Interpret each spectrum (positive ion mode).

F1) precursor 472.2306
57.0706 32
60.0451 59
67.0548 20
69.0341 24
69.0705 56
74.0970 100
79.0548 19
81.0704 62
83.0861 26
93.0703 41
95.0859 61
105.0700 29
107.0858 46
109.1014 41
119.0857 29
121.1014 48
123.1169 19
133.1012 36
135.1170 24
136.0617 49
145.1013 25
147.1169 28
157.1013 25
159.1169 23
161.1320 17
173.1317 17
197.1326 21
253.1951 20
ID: Ion formula probably C24H35NNaO7+. This ion alone may not settle the call. Confidence 0.86. It comes off at 9.4 min.
Peak formulas, by exact mass: 253.1951 C19H25+; 197.1326 C15H17+; 161.1320 C12H17+; 119.0857 C9H11+; 109.1014 C8H13+; 107.0858 C8H11+; 105.0700 C8H9+; 95.0859 C7H11+; 93.0703 C7H9+; 83.0861 C6H11+; 81.0704 C6H9+; 79.0548 C6H7+; 74.0970 C4H12N+; 69.0705 C5H9+; 69.0341 C4H5O+; 67.0548 C5H7+; 60.0451 C2H6NO+; 57.0706 C4H9+

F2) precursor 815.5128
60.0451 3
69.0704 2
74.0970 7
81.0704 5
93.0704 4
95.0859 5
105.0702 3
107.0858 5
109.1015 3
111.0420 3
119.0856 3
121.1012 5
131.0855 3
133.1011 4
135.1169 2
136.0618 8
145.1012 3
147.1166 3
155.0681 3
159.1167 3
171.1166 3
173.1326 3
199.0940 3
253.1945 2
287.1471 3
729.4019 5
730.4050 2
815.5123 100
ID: Ion C41H76NaO14+, likely [M+Na]+ of C41H76O14; structure open. This ion alone may not settle the call. Confidence 0.72. It comes off at 9.3 min.
Peak formulas, by exact mass: 815.5123 precursor; 729.4019 C35H62NaO14+; 287.1471 C12H24NaO6+; 253.1945 C19H25+; 199.0940 C8H16NaO4+; 155.0681 C6H12NaO3+; 119.0856 C9H11+; 111.0420 C4H8NaO2+; 109.1015 C8H13+; 107.0858 C8H11+; 105.0702 C8H9+; 95.0859 C7H11+; 93.0704 C7H9+; 81.0704 C6H9+; 69.0704 C5H9+

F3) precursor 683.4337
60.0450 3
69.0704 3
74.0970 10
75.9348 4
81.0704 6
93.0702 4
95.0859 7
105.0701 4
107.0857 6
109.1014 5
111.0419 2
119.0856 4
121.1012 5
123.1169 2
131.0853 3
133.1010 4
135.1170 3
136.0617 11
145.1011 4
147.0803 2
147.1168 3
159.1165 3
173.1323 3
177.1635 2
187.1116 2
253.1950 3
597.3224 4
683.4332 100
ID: Composition C35H64NaO11+; not identified further. This ion alone may not settle the call. Confidence 0.95. It comes off at 9.4 min.
Peak formulas, by exact mass: 683.4332 precursor; 253.1950 C19H25+; 187.1116 C13H15O+; 177.1635 C13H21+; 147.0803 C10H11O+; 119.0856 C9H11+; 111.0419 C4H8NaO2+; 109.1014 C8H13+; 107.0857 C8H11+; 105.0701 C8H9+; 95.0859 C7H11+; 93.0702 C7H9+; 81.0704 C6H9+; 69.0704 C5H9+

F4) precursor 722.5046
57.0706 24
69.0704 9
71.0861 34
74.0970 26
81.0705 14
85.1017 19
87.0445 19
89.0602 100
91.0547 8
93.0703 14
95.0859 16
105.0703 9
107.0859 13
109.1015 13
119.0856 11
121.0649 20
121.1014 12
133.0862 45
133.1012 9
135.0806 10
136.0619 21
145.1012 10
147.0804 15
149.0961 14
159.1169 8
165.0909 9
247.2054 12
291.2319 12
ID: Composition C37H72NO12+; not identified further. Likely class: Phenol ethers. This scan alone may not settle the call. Confidence 0.92. It comes off at 9.4 min.
Peak formulas, by exact mass: 291.2319 C19H31O2+; 247.2054 C17H27O+; 165.0909 C10H13O2+; 149.0961 C10H13O+; 147.0804 C10H11O+; 135.0806 C9H11O+; 121.0649 C8H9O+; 119.0856 C9H11+; 109.1015 C8H13+; 107.0859 C8H11+; 105.0703 C8H9+; 95.0859 C7H11+; 93.0703 C7H9+; 91.0547 C7H7+; 89.0602 C4H9O2+; 87.0445 C4H7O2+; 85.1017 C6H13+; 81.0705 C6H9+; 71.0861 C5H11+; 69.0704 C5H9+; 57.0706 C4H9+

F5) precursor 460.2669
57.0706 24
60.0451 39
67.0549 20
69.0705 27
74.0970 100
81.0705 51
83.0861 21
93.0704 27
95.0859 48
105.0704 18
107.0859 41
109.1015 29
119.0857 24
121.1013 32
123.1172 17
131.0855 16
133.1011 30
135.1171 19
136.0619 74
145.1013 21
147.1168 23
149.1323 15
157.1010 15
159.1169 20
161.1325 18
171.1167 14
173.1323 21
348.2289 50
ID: By mass alone: 161.1325 C12H17+, 149.1323 C11H17+, 119.0857 C9H11+, 109.1015 C8H13+, 107.0859 C8H11+, 105.0704 C8H9+, 95.0859 C7H11+, 93.0704 C7H9+, 83.0861 C6H11+. No confident formula. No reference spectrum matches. It comes off at 9.5 min.

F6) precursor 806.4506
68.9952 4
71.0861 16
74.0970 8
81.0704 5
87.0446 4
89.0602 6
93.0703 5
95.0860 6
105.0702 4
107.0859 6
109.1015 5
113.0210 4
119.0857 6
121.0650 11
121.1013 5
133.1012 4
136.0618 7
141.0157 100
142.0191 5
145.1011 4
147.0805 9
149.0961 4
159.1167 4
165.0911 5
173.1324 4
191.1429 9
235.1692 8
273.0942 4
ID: By mass alone: 121.0650 C8H9O+, 119.0857 C9H11+, 107.0859 C8H11+, 95.0860 C7H11+, 93.0703 C7H9+, 89.0602 C4H9O2+, 81.0704 C6H9+, 74.0970 C4H12N+. No confident formula. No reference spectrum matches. It comes off at 9.4 min.

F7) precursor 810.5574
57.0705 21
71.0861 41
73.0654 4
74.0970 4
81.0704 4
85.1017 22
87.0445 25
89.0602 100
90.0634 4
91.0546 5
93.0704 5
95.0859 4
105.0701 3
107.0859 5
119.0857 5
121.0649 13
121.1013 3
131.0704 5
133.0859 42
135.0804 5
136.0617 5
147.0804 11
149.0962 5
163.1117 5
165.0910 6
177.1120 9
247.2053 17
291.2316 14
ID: Tentatively CCCCCCCCCc1ccc(OCCOCCOCCOCCOCCOCCOCCOCCOCCOCCOCCOCCOCCO)cc1 or a related isomer (C41H76O14, [M+NH4]+). Confidence 0.52. It comes off at 9.3 min.
Peak formulas, by exact mass: 291.2316 C19H31O2+; 247.2053 C17H27O+; 177.1120 C8H17O4+; 165.0910 C10H13O2+; 163.1117 C11H15O+; 149.0962 C10H13O+; 147.0804 C10H11O+; 135.0804 C9H11O+; 131.0704 C6H11O3+; 121.0649 C8H9O+; 119.0857 C9H11+; 107.0859 C8H11+; 93.0704 C7H9+; 91.0546 C7H7+; 89.0602 C4H9O2+; 87.0445 C4H7O2+; 85.1017 C6H13+; 73.0654 C4H9O+; 71.0861 C5H11+; 57.0705 C4H9+
Chance of each structure for C41H76O14 [M+NH4]+: CCCCCCCCCc1ccc(OCCOCCOCCOCCOCCOCCOCCOCCOCCOCCOCCOCCOCCO)cc1, p=23%; CCCCCCC(C)(C)c1ccc(OCCOCCOCCOCCOCCOCCOCCOCCOCCOCCOCCOCCOCCO)cc1, p=5%; CCC(C)CCC(CC)c1ccc(OCCOCCOCCOCCOCCOCCOCCOCCOCCOCCOCCOCCOCCO)cc1, p=5%; CCCCCC(C)(CC)c1ccc(OCCOCCOCCOCCOCCOCCOCCOCCOCCOCCOCCOCCOCCO)cc1, p=3%; none of these, p=64%

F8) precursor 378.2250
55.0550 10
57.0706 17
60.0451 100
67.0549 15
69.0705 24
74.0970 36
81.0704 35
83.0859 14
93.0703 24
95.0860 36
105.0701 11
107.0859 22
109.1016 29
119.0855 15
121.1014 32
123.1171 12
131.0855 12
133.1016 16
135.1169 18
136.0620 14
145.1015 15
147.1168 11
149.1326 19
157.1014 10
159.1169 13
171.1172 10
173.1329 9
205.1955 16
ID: By mass alone: 149.1326 C11H17+, 119.0855 C9H11+, 109.1016 C8H13+, 107.0859 C8H11+, 105.0701 C8H9+, 95.0860 C7H11+, 93.0703 C7H9+, 83.0859 C6H11+, 81.0704 C6H9+. No confident formula. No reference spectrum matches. It comes off at 9.3 min.

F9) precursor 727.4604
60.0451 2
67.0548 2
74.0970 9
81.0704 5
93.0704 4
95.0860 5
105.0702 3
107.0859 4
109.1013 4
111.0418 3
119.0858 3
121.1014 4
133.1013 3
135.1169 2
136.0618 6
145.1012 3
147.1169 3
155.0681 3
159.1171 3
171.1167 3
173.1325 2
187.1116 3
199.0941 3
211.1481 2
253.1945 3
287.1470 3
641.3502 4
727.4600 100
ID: Composition C37H68NaO12+; not identified further. Likely class: Phenol ethers. This ion alone may not settle the call. Confidence 0.96. It comes off at 9.4 min.
Peak formulas, by exact mass: 727.4600 precursor; 641.3502 C31H54NaO12+; 287.1470 C12H24NaO6+; 253.1945 C19H25+; 211.1481 C16H19+; 199.0941 C8H16NaO4+; 187.1116 C13H15O+; 155.0681 C6H12NaO3+; 119.0858 C9H11+; 111.0418 C4H8NaO2+; 109.1013 C8H13+; 107.0859 C8H11+; 105.0702 C8H9+; 95.0860 C7H11+; 93.0704 C7H9+; 81.0704 C6H9+; 67.0548 C5H7+

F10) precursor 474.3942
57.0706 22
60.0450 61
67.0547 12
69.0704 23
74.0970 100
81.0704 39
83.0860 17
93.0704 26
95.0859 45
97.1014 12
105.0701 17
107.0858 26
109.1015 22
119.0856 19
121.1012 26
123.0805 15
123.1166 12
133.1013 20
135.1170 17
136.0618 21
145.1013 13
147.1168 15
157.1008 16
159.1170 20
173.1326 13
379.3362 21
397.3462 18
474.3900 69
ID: By mass alone: 123.0805 C8H11O+, 119.0856 C9H11+, 109.1015 C8H13+, 107.0858 C8H11+, 105.0701 C8H9+, 97.1014 C7H13+, 95.0859 C7H11+, 93.0704 C7H9+, 83.0860 C6H11+, 81.0704 C6H9+, 74.0970 C4H12N+, 67.0547 C5H7+. No confident formula. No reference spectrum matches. It comes off at 9.4 min.

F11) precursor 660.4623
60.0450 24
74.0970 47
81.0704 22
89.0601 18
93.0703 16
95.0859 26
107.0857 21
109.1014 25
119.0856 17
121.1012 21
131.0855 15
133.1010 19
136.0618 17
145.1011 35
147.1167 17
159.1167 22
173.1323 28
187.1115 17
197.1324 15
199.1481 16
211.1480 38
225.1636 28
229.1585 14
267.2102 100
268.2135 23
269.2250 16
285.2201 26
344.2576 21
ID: By mass alone: 119.0856 C9H11+, 109.1014 C8H13+, 107.0857 C8H11+, 95.0859 C7H11+, 93.0703 C7H9+, 89.0601 C4H9O2+, 81.0704 C6H9+, 74.0970 C4H12N+. Commonly read as 89.0601 (polyethylene glycol unit), though other structures fit. No confident formula. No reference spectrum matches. It comes off at 9.4 min.

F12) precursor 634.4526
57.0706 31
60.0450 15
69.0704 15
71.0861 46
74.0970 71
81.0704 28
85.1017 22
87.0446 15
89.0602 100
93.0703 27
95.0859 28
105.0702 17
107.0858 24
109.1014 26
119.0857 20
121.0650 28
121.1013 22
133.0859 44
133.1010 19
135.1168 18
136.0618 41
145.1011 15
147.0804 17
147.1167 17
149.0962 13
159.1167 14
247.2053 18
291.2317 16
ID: Ion formula probably C33H64NO10+. Confidence 0.87. It comes off at 9.5 min.
Peak formulas, by exact mass: 291.2317 C19H31O2+; 247.2053 C17H27O+; 149.0962 C10H13O+; 147.0804 C10H11O+; 121.0650 C8H9O+; 119.0857 C9H11+; 109.1014 C8H13+; 107.0858 C8H11+; 105.0702 C8H9+; 95.0859 C7H11+; 93.0703 C7H9+; 89.0602 C4H9O2+; 87.0446 C4H7O2+; 85.1017 C6H13+; 81.0704 C6H9+; 71.0861 C5H11+; 69.0704 C5H9+; 57.0706 C4H9+

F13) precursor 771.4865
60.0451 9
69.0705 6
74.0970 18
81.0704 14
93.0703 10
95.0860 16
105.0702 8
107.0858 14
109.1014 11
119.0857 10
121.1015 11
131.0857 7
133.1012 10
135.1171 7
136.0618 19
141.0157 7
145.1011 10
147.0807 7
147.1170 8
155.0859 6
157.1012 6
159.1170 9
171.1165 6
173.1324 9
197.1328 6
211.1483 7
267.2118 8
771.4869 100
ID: Composition C39H72NaO13+; not identified further. This ion alone may not settle the call. Confidence 0.94. It comes off at 9.4 min.
Peak formulas, by exact mass: 771.4869 precursor; 267.2118 C20H27+; 211.1483 C16H19+; 197.1328 C15H17+; 155.0859 C12H11+; 147.0807 C10H11O+; 141.0157 C4H6NaO4+; 119.0857 C9H11+; 109.1014 C8H13+; 107.0858 C8H11+; 105.0702 C8H9+; 95.0860 C7H11+; 93.0703 C7H9+; 81.0704 C6H9+; 69.0705 C5H9+

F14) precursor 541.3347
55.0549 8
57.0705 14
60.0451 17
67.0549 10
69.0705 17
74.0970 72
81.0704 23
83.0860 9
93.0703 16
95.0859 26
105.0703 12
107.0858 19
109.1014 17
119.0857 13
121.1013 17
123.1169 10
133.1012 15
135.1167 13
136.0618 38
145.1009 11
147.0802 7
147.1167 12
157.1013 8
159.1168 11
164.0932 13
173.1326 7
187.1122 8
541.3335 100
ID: By mass alone: 164.0932 C7H10N5+, 147.0802 C10H11O+, 119.0857 C9H11+, 109.1014 C8H13+, 107.0858 C8H11+, 105.0703 C8H9+, 95.0859 C7H11+, 93.0703 C7H9+, 83.0860 C6H11+, 81.0704 C6H9+. No confident formula. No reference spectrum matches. It comes off at 9.5 min.

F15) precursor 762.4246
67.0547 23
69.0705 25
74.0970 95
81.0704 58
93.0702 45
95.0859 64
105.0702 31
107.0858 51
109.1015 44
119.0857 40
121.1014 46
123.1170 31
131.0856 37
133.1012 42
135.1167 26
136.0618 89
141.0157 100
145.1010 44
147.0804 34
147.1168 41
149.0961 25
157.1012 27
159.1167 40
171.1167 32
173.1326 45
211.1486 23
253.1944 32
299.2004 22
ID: By mass alone: 149.0961 C10H13O+, 147.0804 C10H11O+, 119.0857 C9H11+, 109.1015 C8H13+, 107.0858 C8H11+, 105.0702 C8H9+, 95.0859 C7H11+, 93.0702 C7H9+, 81.0704 C6H9+, 74.0970 C4H12N+, 67.0547 C5H7+. No confident formula. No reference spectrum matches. It comes off at 9.5 min.

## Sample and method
Source given for the study: environmental samples
Mass spectrometer: Q Exactive HF
Preparation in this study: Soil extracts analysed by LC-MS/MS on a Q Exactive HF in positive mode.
Material: forest soil
Setting: forest
Method: positive mode LC-MS/MS, Q Exactive HF
Study: Tuebingen Forest Soil Meta-Metabolome
Keywords: Soil, Meta-Metabolome
MassIVE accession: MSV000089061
